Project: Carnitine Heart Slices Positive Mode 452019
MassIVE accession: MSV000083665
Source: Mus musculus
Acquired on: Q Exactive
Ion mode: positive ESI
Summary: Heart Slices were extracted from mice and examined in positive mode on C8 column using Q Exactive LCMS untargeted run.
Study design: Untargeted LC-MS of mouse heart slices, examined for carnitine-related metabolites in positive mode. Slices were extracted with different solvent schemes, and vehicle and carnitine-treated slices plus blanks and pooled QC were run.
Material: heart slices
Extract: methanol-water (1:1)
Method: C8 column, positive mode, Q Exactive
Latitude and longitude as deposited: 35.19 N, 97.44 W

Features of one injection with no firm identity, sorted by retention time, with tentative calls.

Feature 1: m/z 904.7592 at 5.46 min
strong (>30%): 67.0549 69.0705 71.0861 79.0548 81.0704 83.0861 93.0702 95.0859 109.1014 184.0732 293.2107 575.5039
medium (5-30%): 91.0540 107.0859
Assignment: Fragments with one fitting formula: 109.1014 C8H13+, 107.0859 C8H11+, 95.0859 C7H11+, 93.0702 C7H9+, 91.0540 C7H7+, 83.0861 C6H11+, 81.0704 C6H9+, 79.0548 C6H7+, 71.0861 C5H11+, 69.0705 C5H9+, 67.0549 C5H7+. Often a marker: 91.0540 (benzyl or tropylium); isomers are possible. No formula scored well. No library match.

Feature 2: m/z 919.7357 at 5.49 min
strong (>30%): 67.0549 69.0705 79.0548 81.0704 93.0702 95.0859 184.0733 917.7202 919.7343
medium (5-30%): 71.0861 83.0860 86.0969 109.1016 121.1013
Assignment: Fragments with one fitting formula: 121.1013 C9H13+, 109.1016 C8H13+, 95.0859 C7H11+, 93.0702 C7H9+, 86.0969 C5H12N+, 83.0860 C6H11+, 81.0704 C6H9+, 79.0548 C6H7+, 71.0861 C5H11+, 69.0705 C5H9+, 67.0549 C5H7+. No formula scored well. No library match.

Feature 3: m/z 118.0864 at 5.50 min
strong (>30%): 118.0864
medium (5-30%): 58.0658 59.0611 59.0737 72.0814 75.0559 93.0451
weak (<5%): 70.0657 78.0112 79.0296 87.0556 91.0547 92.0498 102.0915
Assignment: Composition C5H12NO2+; not identified further.

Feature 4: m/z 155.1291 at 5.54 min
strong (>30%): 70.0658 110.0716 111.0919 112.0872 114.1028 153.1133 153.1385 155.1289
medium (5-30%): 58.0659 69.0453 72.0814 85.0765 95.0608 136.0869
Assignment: Composition C7H15N4+; not identified further. Estimated probability 0.99.
Annotated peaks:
  58.0659 = C3H8N+
  69.0453 = C3H5N2+
  70.0658 = C4H8N+
  72.0814 = C4H10N+
  85.0765 = C4H9N2+
  95.0608 = C5H7N2+
  110.0716 = C5H8N3+
  111.0919 = C6H11N2+
  112.0872 = C5H10N3+
  114.1028 = C5H12N3+
  155.1289 = precursor

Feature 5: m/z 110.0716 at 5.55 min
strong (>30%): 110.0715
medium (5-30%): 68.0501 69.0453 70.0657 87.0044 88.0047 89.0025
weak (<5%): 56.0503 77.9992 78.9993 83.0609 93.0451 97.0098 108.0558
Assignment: Composition C5H8N3+; not identified further. Estimated probability 1.00.
Annotated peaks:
  56.0503 = C3H6N+
  68.0501 = C4H6N+
  69.0453 = C3H5N2+
  70.0657 = C4H8N+
  83.0609 = C4H7N2+
  93.0451 = C5H5N2+
  110.0715 = precursor

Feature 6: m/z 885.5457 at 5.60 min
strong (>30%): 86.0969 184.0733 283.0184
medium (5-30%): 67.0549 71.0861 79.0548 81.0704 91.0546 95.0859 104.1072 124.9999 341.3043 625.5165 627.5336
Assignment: Fragments with one fitting formula: 104.1072 C5H14NO+, 95.0859 C7H11+, 91.0546 C7H7+, 86.0969 C5H12N+, 81.0704 C6H9+, 79.0548 C6H7+, 71.0861 C5H11+, 67.0549 C5H7+. Often a marker: 91.0546 (benzyl or tropylium); isomers are possible. No formula scored well. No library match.

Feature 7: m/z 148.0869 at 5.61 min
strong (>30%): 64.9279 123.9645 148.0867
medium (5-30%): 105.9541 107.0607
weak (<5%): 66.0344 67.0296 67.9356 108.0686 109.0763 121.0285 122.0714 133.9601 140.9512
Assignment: Likely formula C8H9N3 ([M+H]+, ion C8H10N3+). Much of the strong signal is not assigned to this ion.

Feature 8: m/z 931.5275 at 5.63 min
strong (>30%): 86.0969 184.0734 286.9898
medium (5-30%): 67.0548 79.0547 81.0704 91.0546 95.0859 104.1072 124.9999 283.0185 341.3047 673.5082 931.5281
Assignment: Fragments with one fitting formula: 104.1072 C5H14NO+, 95.0859 C7H11+, 91.0546 C7H7+, 86.0969 C5H12N+, 81.0704 C6H9+, 79.0547 C6H7+, 67.0548 C5H7+. Often a marker: 104.1072 (choline); isomers are possible. No formula scored well. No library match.

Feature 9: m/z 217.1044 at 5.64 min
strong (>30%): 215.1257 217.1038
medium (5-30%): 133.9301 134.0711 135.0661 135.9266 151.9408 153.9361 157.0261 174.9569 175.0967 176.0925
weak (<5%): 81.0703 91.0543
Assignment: Ion formula probably C8H18NaO5+. The call may need more than this one scan.

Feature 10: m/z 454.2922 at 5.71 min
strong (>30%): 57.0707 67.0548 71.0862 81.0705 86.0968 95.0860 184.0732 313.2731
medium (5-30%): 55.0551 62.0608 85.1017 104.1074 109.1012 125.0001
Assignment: Composition C21H45NO7P+; not identified further. Class: Glycerophospholipids. Estimated probability 1.00.
Annotated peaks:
  55.0551 = C4H7+
  57.0707 = C4H9+
  62.0608 = C2H8NO+
  67.0548 = C5H7+
  71.0862 = C5H11+
  81.0705 = C6H9+
  85.1017 = C6H13+
  86.0968 = C5H12N+
  95.0860 = C7H11+
  104.1074 = C5H14NO+
  109.1012 = C8H13+
  125.0001 = C2H6O4P+
  184.0732 = C5H15NO4P+

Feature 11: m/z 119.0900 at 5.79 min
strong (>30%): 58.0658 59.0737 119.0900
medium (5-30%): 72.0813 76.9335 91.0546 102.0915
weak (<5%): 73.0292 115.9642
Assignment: No formula scored well. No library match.

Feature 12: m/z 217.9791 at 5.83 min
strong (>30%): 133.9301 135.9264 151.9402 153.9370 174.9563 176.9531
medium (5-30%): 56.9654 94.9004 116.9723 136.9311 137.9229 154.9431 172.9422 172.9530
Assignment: Reads as inorganic or metal-containing ion. Estimated probability 0.80.

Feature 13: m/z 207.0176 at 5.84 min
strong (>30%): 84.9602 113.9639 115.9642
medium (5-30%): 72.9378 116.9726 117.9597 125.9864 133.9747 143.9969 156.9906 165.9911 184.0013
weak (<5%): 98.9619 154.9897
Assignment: Reads as inorganic or metal-containing ion. Estimated probability 0.80.

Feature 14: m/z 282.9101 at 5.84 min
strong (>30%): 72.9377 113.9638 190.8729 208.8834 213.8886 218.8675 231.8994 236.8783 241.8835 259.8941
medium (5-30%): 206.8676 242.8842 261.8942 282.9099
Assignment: Reads as inorganic or metal-containing ion. Estimated probability 0.80.

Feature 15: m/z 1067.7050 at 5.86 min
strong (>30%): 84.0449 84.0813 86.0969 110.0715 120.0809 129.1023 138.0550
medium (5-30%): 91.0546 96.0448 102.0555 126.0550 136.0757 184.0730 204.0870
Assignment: Fragments with one fitting formula: 120.0809 C8H10N+, 110.0715 C5H8N3+, 102.0555 C4H8NO2+, 96.0448 C5H6NO+, 91.0546 C7H7+, 86.0969 C5H12N+, 84.0813 C5H10N+, 84.0449 C4H6NO+. Often a marker: 120.0809 (phenylalanine immonium), 110.0715 (histidine immonium), 84.0813 (lysine or pipecolate immonium); isomers are possible. No formula scored well. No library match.

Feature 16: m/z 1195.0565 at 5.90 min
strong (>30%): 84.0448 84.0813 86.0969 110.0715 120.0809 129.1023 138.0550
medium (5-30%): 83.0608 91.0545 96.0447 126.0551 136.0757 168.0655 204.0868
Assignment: Fragments with one fitting formula: 120.0809 C8H10N+, 110.0715 C5H8N3+, 96.0447 C5H6NO+, 91.0545 C7H7+, 86.0969 C5H12N+, 84.0813 C5H10N+, 84.0448 C4H6NO+, 83.0608 C4H7N2+. Often a marker: 120.0809 (phenylalanine immonium), 110.0715 (histidine immonium), 91.0545 (benzyl or tropylium); isomers are possible. No formula scored well. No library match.

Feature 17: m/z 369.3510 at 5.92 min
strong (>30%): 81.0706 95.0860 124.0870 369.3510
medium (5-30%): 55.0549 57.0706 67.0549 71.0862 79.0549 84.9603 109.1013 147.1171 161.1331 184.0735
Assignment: Ion formula probably C27H45+. Estimated probability 0.76.
Annotated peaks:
  55.0549 = C4H7+
  57.0706 = C4H9+
  67.0549 = C5H7+
  71.0862 = C5H11+
  79.0549 = C6H7+
  81.0706 = C6H9+
  95.0860 = C7H11+
  109.1013 = C8H13+
  147.1171 = C11H15+
  161.1331 = C12H17+
  369.3510 = precursor

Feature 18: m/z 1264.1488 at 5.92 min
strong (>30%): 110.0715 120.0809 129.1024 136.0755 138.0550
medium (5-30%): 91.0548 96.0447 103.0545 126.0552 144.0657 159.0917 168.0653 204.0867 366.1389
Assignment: Fragments with one fitting formula: 159.0917 C10H11N2+, 144.0657 C6H10NO3+, 126.0552 C6H8NO2+, 120.0809 C8H10N+, 110.0715 C5H8N3+, 103.0545 C8H7+, 96.0447 C5H6NO+, 91.0548 C7H7+. Often a marker: 159.0917 (tryptophan immonium), 120.0809 (phenylalanine immonium), 110.0715 (histidine immonium); isomers are possible. No formula scored well. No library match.

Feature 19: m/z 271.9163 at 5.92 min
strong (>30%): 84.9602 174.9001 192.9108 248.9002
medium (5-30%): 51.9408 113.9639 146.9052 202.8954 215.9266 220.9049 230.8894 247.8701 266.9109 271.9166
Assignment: Reads as inorganic or metal-containing ion. Estimated probability 0.80.

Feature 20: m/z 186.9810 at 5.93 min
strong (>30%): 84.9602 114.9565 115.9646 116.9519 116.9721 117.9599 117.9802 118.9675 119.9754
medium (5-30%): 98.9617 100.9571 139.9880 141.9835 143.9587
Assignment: Reads as inorganic or metal-containing ion. Estimated probability 0.80.

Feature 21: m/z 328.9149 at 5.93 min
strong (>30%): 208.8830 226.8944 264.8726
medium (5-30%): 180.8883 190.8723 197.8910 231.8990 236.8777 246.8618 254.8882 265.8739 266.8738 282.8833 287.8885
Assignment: Reads as inorganic or metal-containing ion. Estimated probability 0.80.

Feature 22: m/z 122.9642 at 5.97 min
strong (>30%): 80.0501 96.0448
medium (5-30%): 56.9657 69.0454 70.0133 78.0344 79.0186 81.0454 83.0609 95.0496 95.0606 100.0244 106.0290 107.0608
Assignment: No formula scored well. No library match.

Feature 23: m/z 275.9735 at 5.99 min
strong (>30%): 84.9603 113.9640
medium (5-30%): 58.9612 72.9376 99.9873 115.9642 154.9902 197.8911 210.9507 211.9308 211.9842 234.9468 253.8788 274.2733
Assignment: Reads as inorganic or metal-containing ion. Estimated probability 0.80.

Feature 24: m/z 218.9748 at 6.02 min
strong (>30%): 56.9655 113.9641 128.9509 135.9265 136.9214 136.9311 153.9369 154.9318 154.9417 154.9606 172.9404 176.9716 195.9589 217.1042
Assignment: Reads as inorganic or metal-containing ion. Estimated probability 0.80.

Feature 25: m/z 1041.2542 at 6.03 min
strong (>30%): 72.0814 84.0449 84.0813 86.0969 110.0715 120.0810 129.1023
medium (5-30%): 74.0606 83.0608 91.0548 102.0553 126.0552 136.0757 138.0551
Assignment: Fragments with one fitting formula: 120.0810 C8H10N+, 110.0715 C5H8N3+, 102.0553 C4H8NO2+, 91.0548 C7H7+, 86.0969 C5H12N+, 84.0813 C5H10N+, 84.0449 C4H6NO+, 83.0608 C4H7N2+, 74.0606 C3H8NO+, 72.0814 C4H10N+. Often a marker: 120.0810 (phenylalanine immonium), 110.0715 (histidine immonium), 86.0969 (leucine or isoleucine immonium); isomers are possible. No formula scored well. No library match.

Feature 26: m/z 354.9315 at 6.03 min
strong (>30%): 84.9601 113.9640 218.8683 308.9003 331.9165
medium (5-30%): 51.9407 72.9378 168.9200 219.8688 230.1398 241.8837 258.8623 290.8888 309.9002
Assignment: Reads as inorganic or metal-containing ion. Estimated probability 0.80.

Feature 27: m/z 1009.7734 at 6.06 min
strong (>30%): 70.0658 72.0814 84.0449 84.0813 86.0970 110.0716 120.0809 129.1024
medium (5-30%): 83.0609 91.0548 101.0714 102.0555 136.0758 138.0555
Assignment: Fragments with one fitting formula: 138.0555 C7H8NO2+, 120.0809 C8H10N+, 110.0716 C5H8N3+, 102.0555 C4H8NO2+, 101.0714 C4H9N2O+, 91.0548 C7H7+, 86.0970 C5H12N+, 84.0813 C5H10N+, 84.0449 C4H6NO+, 83.0609 C4H7N2+, 72.0814 C4H10N+, 70.0658 C4H8N+. Often a marker: 120.0809 (phenylalanine immonium), 110.0716 (histidine immonium), 86.0970 (leucine or isoleucine immonium); isomers are possible. No formula scored well. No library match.

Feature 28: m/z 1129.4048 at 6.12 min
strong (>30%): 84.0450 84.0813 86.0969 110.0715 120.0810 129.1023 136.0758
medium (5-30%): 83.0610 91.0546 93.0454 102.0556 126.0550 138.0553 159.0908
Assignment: Fragments with one fitting formula: 138.0553 C7H8NO2+, 120.0810 C8H10N+, 110.0715 C5H8N3+, 102.0556 C4H8NO2+, 93.0454 C5H5N2+, 91.0546 C7H7+, 86.0969 C5H12N+, 84.0813 C5H10N+, 84.0450 C4H6NO+, 83.0610 C4H7N2+. Often a marker: 120.0810 (phenylalanine immonium), 110.0715 (histidine immonium), 91.0546 (benzyl or tropylium); isomers are possible. No formula scored well. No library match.

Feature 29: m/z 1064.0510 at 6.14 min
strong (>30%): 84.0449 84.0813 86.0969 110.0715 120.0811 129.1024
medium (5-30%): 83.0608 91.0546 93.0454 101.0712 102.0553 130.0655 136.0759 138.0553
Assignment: Fragments with one fitting formula: 138.0553 C7H8NO2+, 130.0655 C9H8N+, 120.0811 C8H10N+, 110.0715 C5H8N3+, 102.0553 C4H8NO2+, 101.0712 C4H9N2O+, 93.0454 C5H5N2+, 91.0546 C7H7+, 86.0969 C5H12N+, 84.0813 C5H10N+, 84.0449 C4H6NO+, 83.0608 C4H7N2+. Often a marker: 120.0811 (phenylalanine immonium), 110.0715 (histidine immonium), 86.0969 (leucine or isoleucine immonium); isomers are possible. No formula scored well. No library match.
